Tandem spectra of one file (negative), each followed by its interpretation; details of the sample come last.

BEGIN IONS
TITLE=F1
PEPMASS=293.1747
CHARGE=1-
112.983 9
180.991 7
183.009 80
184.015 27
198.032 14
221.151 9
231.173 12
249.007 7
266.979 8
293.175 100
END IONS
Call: Tentative composition C17H25O4-. This scan alone may not settle the call. Much of the strong signal is not assigned to this ion. RT = 22.0 min Collision energy 21.

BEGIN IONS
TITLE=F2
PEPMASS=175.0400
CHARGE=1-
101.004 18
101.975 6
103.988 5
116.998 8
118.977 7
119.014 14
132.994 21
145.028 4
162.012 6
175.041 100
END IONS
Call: Losses from the precursor: CH2O to 145.028, C3H6 to 132.994, C4H8 to 118.977. RT = 22.4 min Collision energy 12.

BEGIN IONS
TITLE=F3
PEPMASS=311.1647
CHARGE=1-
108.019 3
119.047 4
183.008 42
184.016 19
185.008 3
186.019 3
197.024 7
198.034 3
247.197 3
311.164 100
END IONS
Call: Ion formula C17H27O3S-; adduct and structure open. This scan alone may not settle the call. RT = 22.5 min Collision energy 22.

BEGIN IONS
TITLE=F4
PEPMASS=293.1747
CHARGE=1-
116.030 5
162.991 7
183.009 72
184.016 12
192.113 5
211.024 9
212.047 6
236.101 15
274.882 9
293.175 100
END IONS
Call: Tentative composition C17H25O4-. This scan alone may not settle the call. RT = 22.4 min Collision energy 21.

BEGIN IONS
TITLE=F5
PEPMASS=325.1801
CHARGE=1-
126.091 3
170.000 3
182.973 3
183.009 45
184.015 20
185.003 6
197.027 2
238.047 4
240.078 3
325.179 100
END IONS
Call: Likely iron adduct ion: FeC12H33N2O4-. RT = 22.5 min Collision energy 24.

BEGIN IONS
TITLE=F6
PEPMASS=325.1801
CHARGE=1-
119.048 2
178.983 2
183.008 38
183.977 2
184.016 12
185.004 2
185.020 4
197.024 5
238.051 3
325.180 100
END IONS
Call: Ion formula C18H29O3S-; adduct and structure open. This scan alone may not settle the call. RT = 22.0 min Collision energy 24.

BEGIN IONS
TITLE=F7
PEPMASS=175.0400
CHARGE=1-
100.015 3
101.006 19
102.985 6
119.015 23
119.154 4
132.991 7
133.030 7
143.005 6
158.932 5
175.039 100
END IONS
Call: Likely calcium adduct ion: CaC4H11N2O3-. RT = 22.2 min Collision energy 12.

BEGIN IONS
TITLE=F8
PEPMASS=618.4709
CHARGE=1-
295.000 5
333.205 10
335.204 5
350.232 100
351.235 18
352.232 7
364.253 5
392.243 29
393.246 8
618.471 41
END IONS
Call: Likely formula C34H69NO6S ([M-H]-, ion C34H68NO6S-). Likely class: Fatty Acyls. This scan alone may not settle the call. RT = 22.3 min Collision energy 47.
Possible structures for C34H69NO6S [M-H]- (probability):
- Sulfobacin A, CC(C)CCCCCCCCCCCC(O)CC(=O)NC(CS(=O)(=O)O)C(O)CCCCCCCCCCCC(C)C, p=35%
- something else, p=65%
Peak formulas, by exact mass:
- m/z 333.205 C20H29O4-
- m/z 335.204 C20H31O2S-
- m/z 350.232 C17H36NO4S-
- m/z 392.243 C19H38NO5S-
- m/z 618.471 precursor

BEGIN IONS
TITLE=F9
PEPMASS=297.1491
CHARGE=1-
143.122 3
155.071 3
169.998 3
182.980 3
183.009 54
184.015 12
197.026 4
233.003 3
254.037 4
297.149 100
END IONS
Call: Ion formula C16H25O3S-; adduct and structure open. This scan alone may not settle the call. RT = 21.8 min Collision energy 21.

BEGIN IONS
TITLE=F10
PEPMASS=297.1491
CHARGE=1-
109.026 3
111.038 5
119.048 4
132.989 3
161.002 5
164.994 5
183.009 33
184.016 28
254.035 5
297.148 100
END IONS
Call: Ion formula C19H21O3-; adduct and structure open. This scan alone may not settle the call. RT = 22.5 min Collision energy 21.

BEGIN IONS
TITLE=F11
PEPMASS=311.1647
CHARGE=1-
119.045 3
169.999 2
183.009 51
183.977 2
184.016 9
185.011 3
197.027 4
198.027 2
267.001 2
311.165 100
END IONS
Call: Ion formula C17H27O3S-; adduct and structure open. This scan alone may not settle the call. RT = 21.9 min Collision energy 22.

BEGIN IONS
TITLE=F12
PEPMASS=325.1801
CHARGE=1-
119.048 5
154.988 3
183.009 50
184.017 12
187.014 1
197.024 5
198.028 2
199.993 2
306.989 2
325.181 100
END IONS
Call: Ion formula C18H29O3S-; adduct and structure open. This scan alone may not settle the call. RT = 22.3 min Collision energy 24.

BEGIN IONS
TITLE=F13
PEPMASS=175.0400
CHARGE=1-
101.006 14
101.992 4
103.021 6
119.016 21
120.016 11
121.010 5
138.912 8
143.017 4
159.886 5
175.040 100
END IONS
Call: Likely calcium adduct ion: CaC4H11N2O3-. This scan alone may not settle the call. RT = 21.8 min Collision energy 12.

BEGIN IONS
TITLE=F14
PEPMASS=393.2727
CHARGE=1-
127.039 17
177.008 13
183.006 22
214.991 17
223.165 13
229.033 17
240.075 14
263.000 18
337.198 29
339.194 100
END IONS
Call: No confident match or formula. RT = 22.5 min Collision energy 29.

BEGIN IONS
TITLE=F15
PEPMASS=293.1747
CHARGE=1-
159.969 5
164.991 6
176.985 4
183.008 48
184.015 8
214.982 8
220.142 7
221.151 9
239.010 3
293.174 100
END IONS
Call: Tentative composition C17H25O4-. This scan alone may not settle the call. RT = 21.8 min Collision energy 21.

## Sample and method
Organism: Homo sapiens
Instrument: Agilent 6550 QTOF
Run details: method: HILIC negative mode; clinical group: unexplained infertility; material: follicular fluid; fertility status: UI; sample source: Follicular fluid
Title: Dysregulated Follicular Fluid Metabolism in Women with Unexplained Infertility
